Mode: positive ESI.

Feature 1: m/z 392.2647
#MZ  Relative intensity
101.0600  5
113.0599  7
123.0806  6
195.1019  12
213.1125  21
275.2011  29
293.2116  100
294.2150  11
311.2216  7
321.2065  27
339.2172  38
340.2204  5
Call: Tentative composition C19H38NO7+. RT = 260 s.
Annotated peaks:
339.2172 C19H31O5+
321.2065 C19H29O4+
311.2216 C18H31O4+
293.2116 C18H29O3+
275.2011 C18H27O2+
213.1125 C11H17O4+
195.1019 C11H15O3+
123.0806 C8H11O+
113.0599 C6H9O2+
101.0600 C5H9O2+

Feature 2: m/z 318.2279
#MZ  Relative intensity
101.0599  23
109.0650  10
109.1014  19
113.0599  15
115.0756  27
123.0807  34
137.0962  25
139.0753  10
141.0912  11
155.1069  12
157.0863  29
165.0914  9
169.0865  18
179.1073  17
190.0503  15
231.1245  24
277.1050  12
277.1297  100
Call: By mass alone: 157.0863 C8H13O3+, 155.1069 C9H15O2+, 141.0912 C8H13O2+, 115.0756 C6H11O2+, 113.0599 C6H9O2+, 109.1014 C8H13+, 109.0650 C7H9O+, 101.0599 C5H9O2+. RT = 260 s

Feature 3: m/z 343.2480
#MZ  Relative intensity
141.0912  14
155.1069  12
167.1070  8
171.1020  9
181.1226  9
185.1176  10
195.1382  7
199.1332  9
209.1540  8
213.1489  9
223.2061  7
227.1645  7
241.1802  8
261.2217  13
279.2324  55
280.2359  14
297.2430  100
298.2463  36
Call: [M+H]+ of C19H34O5; a weak lead is 2,2,14,14-tetramethyl-8-oxopentadecanedioic acid, CC(C)(CCCCCC(=O)CCCCCC(C)(C)C(=O)O)C(=O)O or something close to it. RT = 352 s.
Structure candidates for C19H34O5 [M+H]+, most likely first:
2,2,14,14-tetramethyl-8-oxopentadecanedioic acid, CC(C)(CCCCCC(=O)CCCCCC(C)(C)C(=O)O)C(=O)O 10%
14-formyloxy-4,4,12,12-tetramethyl-8-oxotetradecanoic acid, CC(C)(CCCC(=O)CCCC(C)(C)CCC(=O)O)CCOC=O 3%
something else 87%
Annotated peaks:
297.2430 C18H33O3+
279.2324 C18H31O2+
261.2217 C18H29O+
241.1802 C14H25O3+
227.1645 C13H23O3+
223.2061 C15H27O+
213.1489 C12H21O3+
209.1540 C13H21O2+
199.1332 C11H19O3+
195.1382 C12H19O2+
185.1176 C10H17O3+
181.1226 C11H17O2+
171.1020 C9H15O3+
167.1070 C10H15O2+
155.1069 C9H15O2+
141.0912 C8H13O2+

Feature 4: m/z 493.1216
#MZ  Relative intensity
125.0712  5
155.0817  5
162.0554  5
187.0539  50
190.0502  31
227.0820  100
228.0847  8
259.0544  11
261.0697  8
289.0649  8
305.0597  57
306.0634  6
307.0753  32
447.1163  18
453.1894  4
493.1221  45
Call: Mass differences fit CH2O2 to 447.1163. By mass alone: 155.0817 C7H11N2O2+. Ranked ion formulas (unconfirmed): C29H21N2O4S+ (score 0.30, explains 95%); C25H21N2O9+ (score 0.12, explains 95%). RT = 300 s

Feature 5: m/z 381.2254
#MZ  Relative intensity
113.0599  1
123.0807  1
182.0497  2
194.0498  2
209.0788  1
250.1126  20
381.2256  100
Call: Ion formula C19H34NaO6+; adduct and structure open. Another ion of the same compound would help confirm this. RT = 289 s

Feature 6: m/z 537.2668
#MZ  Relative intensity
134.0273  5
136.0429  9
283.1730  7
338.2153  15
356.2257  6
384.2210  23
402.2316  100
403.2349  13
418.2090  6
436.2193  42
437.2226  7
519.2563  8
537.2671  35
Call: Ranked ion formulas (unconfirmed): C24H45N2O7S2+ (score 0.08, explains 100%). RT = 257 s

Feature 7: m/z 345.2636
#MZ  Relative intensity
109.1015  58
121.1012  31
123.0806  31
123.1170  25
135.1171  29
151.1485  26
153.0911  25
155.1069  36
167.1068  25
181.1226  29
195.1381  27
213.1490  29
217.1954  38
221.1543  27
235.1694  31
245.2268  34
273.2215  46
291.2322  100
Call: C19H37O5+; most likely C19H36O5 as [M+H]+. No structure assigned. RT = 258 s.
Annotated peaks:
291.2322 C19H31O2+
273.2215 C19H29O+
245.2268 C18H29+
217.1954 C16H25+
213.1490 C12H21O3+
181.1226 C11H17O2+
167.1068 C10H15O2+
155.1069 C9H15O2+
153.0911 C9H13O2+
151.1485 C11H19+
135.1171 C10H15+
123.1170 C9H15+
123.0806 C8H11O+
121.1012 C9H13+
109.1015 C8H13+

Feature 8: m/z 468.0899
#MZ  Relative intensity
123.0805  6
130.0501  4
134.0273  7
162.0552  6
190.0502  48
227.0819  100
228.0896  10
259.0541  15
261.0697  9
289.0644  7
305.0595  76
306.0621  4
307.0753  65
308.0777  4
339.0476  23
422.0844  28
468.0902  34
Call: Mass differences fit CH2O2 to 422.0844, C5H7NO3 to 339.0476. Ranked ion formulas (unconfirmed): C19H22N3O7S2+ (score 0.76, explains 100%). If right, neutral C19H21N3O7S2, [M+H]+. Assuming C19H22N3O7S2+: assigned ions: 422.0844 C18H20N3O5S2+, 339.0476 C14H15N2O4S2+, 307.0753 C14H15N2O4S+, 305.0595 C14H13N2O4S+, 289.0644 C14H13N2O3S+, 261.0697 C13H13N2O2S+, 259.0541 C13H11N2O2S+, 227.0819 C13H11N2O2+, 190.0502 C10H8NO3+, 162.0552 C9H8NO2+, 134.0273 C4H8NO2S+, 130.0501 C5H8NO3+, 123.0805 C8H11O+. RT = 312 s

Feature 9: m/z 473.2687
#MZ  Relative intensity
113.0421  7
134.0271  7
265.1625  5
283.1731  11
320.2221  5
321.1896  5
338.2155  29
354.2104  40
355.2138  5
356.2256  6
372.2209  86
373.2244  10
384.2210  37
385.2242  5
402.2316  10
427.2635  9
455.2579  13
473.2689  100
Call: Mass differences fit H2O to 455.2579, CH2O2 to 427.2635. Ranked ion formulas (unconfirmed): C23H41N2O6S+ (score 0.63, explains 97%). If right, neutral C23H40N2O6S, [M+H]+. Assuming C23H41N2O6S+: peaks explained: 455.2579 C23H39N2O5S+, 427.2635 C22H39N2O4S+, 402.2316 C20H36NO5S+, 384.2210 C20H34NO4S+, 372.2209 C19H34NO4S+, 356.2256 C19H34NO3S+, 354.2104 C19H32NO3S+, 338.2155 C19H32NO2S+, 321.1896 C19H29O2S+, 320.2221 C19H30NO3+, 283.1731 C16H27O2S+, 265.1625 C16H25OS+, 134.0271 C4H8NO2S+, 113.0421 C6H9S+. RT = 276 s

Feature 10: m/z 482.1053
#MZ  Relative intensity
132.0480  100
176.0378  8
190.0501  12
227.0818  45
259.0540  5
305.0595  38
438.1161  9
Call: Ranked ion formulas (unconfirmed): C16H24N3O12S+ (score 0.10, explains 100%). RT = 324 s

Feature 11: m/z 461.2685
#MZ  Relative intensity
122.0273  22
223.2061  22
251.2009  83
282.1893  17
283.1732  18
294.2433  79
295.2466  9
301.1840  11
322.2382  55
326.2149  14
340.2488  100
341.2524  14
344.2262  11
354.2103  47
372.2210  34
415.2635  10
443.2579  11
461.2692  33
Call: Tentative composition C22H41N2O6S+. RT = 268 s.
Annotated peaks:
461.2692 precursor
443.2579 C22H39N2O5S+
415.2635 C21H39N2O4S+
372.2210 C19H34NO4S+
354.2103 C19H32NO3S+
344.2262 C18H34NO3S+
340.2488 C19H34NO4+
326.2149 C18H32NO2S+
322.2382 C19H32NO3+
301.1840 C16H29O3S+
294.2433 C18H32NO2+
283.1732 C16H27O2S+
282.1893 C16H28NOS+
251.2009 C16H27O2+
223.2061 C15H27O+
122.0273 C3H8NO2S+

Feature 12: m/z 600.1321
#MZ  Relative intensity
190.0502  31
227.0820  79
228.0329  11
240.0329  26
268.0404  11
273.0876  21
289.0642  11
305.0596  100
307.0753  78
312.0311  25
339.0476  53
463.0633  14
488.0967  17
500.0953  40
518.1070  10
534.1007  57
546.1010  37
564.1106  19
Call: Mass differences fit 2 H2O to 564.1106, 3 H2O to 546.1010. Ranked ion formulas (unconfirmed): C32H26NO9S+ (score 0.46, explains 100%). RT = 285 s

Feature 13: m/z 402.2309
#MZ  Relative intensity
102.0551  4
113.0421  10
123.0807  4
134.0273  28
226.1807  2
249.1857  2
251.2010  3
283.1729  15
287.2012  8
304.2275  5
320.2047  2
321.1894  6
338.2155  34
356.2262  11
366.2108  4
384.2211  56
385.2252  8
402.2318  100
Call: Tentative composition C20H36NO5S+. RT = 300 s.
Annotated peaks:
402.2318 precursor
384.2211 C20H34NO4S+
366.2108 C20H32NO3S+
356.2262 C19H34NO3S+
338.2155 C19H32NO2S+
321.1894 C19H29O2S+
320.2047 C19H30NOS+
304.2275 C19H30NO2+
287.2012 C19H27O2+
283.1729 C16H27O2S+
251.2010 C16H27O2+
249.1857 C16H25O2+
226.1807 C13H24NO2+
134.0273 C4H8NO2S+
123.0807 C8H11O+
113.0421 C6H9S+
102.0551 C4H8NO2+

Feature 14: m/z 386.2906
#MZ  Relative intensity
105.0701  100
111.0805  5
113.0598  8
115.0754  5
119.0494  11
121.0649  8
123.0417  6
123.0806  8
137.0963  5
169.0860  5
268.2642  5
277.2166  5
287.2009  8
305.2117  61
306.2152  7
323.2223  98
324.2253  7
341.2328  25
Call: Tentative composition C21H40NO5+. RT = 372 s.
Annotated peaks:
341.2328 C19H33O5+
323.2223 C19H31O4+
305.2117 C19H29O3+
287.2009 C19H27O2+
277.2166 C18H29O2+
268.2642 C17H34NO+
169.0860 C9H13O3+
137.0963 C9H13O+
123.0806 C8H11O+
121.0649 C8H9O+
119.0494 C8H7O+
115.0754 C6H11O2+
113.0598 C6H9O2+
111.0805 C7H11O+
105.0701 C8H9+

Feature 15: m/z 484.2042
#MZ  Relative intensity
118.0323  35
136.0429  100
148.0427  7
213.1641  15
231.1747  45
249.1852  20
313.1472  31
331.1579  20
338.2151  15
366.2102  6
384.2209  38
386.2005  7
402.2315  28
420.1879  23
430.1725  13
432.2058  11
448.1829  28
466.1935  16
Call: Mass differences fit H2O to 466.1935, 2 H2O to 448.1829, 3 H2O to 430.1725, CH2O2 + H2O to 420.1879. RT = 259 s

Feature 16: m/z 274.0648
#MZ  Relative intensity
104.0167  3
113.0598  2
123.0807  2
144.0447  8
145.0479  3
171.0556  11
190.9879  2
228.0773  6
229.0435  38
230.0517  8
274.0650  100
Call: Mass differences fit CH3NO to 229.0435. Ranked ion formulas (unconfirmed): C13H12N3O2S+ (score 0.80, explains 73%). If right, neutral C13H11N3O2S, [M+H]+. Assuming C13H12N3O2S+: assigned ions: 229.0435 C12H9N2OS+, 228.0773 C12H10N3O2+, 171.0556 C10H7N2O+, 144.0447 C9H6NO+, 104.0167 C3H6NOS+. RT = 287 s

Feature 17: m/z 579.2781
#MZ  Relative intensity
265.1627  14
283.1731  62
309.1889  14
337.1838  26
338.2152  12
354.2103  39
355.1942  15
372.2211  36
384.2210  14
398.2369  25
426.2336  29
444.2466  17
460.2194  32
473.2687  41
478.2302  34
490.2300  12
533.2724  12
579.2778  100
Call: Mass differences fit CH2O2 to 533.2724. Ranked ion formulas (unconfirmed): C35H39N4O2S+ (score 0.18, explains 100%). RT = 278 s

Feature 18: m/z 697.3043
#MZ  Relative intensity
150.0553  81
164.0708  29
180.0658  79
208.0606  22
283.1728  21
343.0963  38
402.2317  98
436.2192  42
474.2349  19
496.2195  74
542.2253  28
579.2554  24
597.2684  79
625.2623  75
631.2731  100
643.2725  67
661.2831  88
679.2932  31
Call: Mass differences fit H2O to 679.2932, 2 H2O to 661.2831, 3 H2O to 643.2725. RT = 272 s

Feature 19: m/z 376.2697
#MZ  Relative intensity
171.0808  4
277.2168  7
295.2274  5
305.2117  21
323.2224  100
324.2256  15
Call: Tentative composition C19H38NO6+. RT = 290 s.
Annotated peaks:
323.2224 C19H31O4+
305.2117 C19H29O3+
295.2274 C18H31O3+
277.2168 C18H29O2+
171.0808 C12H11O+

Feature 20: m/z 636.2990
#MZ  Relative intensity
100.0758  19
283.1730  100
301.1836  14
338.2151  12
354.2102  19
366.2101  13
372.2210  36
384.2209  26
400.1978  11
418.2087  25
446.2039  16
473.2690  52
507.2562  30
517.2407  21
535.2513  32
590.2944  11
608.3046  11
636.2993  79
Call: Mass differences fit CO to 608.3046, CH2O2 to 590.2944, C5H7NO3 to 507.2562. By mass alone: 100.0758 C5H10NO+. RT = 264 s

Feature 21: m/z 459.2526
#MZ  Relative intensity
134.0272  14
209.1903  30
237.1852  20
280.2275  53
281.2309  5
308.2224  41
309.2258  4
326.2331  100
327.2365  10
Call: Ranked ion formulas (unconfirmed): C22H39N2O6S+ (score 0.51, explains 95%). If right, neutral C22H38N2O6S, [M+H]+. Assuming C22H39N2O6S+: fragments: 326.2331 C18H32NO4+, 308.2224 C18H30NO3+, 280.2275 C17H30NO2+, 237.1852 C15H25O2+, 209.1903 C14H25O+, 134.0272 C4H8NO2S+. RT = 263 s

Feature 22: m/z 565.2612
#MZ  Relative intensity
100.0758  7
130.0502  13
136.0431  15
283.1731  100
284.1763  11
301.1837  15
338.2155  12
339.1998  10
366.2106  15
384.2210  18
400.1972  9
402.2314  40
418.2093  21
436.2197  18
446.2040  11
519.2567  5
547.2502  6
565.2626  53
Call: Mass differences fit C5H7NO3 to 436.2197. By mass alone: 130.0502 C5H8NO3+, 100.0758 C5H10NO+. Ranked ion formulas (unconfirmed): C27H42N4O5PS+ (score 0.13, explains 100%). RT = 285 s

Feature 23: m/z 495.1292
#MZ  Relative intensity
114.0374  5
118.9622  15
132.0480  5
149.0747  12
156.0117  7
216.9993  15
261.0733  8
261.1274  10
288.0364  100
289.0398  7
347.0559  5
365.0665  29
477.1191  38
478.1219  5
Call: Mass differences fit H2O to 477.1191. RT = 280 s

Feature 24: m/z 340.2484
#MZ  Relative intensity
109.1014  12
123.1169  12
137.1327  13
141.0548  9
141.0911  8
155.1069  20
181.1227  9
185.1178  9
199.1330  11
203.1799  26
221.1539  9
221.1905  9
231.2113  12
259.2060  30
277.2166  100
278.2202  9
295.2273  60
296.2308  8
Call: Mass differences fit CH3NO to 295.2273. Ranked ion formulas (unconfirmed): C19H34NO4+ (score 0.88, explains 93%). Assuming C19H34NO4+: fragments: 295.2273 C18H31O3+, 277.2166 C18H29O2+, 259.2060 C18H27O+, 231.2113 C17H27+, 221.1905 C15H25O+, 221.1539 C14H21O2+, 203.1799 C15H23+, 199.1330 C11H19O3+, 185.1178 C10H17O3+, 181.1227 C11H17O2+, 155.1069 C9H15O2+, 141.0911 C8H13O2+, 141.0548 C7H9O3+, 137.1327 C10H17+, 123.1169 C9H15+, 109.1014 C8H13+. RT = 351 s

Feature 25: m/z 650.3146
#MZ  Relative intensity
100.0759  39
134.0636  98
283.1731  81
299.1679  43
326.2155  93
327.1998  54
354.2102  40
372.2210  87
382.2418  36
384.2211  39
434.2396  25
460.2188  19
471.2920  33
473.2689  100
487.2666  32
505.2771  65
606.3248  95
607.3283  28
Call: Mass differences fit CO2 to 606.3248. By mass alone: 100.0759 C5H10NO+. RT = 272 s

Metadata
Organism: Streptomyces sp.
MS platform: Q Exactive
Medium: ISP-2 agar
Extract: methanol
Time: 14 days
Method: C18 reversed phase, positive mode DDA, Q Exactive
Material: culture extract
Dataset: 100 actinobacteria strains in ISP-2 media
